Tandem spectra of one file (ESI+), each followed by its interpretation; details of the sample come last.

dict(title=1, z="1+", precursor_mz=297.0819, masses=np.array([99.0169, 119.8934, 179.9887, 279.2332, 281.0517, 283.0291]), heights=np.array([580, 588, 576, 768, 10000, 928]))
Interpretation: [M+Na]+ of C12H13F3N2O2; best candidate, uncertain: Fluzinamide, CNC(=O)N1CC(Oc2cccc(C(F)(F)F)c2)C1. tR 399 s.
Structure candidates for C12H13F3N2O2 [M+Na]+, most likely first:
Fluzinamide, CNC(=O)N1CC(Oc2cccc(C(F)(F)F)c2)C1, p=62%
not listed, p=38%

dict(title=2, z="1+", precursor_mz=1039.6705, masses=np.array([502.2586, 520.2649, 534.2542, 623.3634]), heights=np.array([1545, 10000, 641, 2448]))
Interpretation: Ion formula probably C52H101N2O14P2+. A better scan would help confirm this. Much of the strong signal is not assigned to this ion. tR 409 s.

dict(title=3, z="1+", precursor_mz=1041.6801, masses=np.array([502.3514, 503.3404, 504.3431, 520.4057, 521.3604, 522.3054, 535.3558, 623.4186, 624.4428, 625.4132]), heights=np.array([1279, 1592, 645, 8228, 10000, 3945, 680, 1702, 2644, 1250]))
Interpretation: Ion formula probably C52H101N2O14P2+. What was isolated is the M+2 isotope of that ion. tR 409 s.

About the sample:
Sample origin: Homo sapiens
Acquired on: LTQ Velos ETD
Preparation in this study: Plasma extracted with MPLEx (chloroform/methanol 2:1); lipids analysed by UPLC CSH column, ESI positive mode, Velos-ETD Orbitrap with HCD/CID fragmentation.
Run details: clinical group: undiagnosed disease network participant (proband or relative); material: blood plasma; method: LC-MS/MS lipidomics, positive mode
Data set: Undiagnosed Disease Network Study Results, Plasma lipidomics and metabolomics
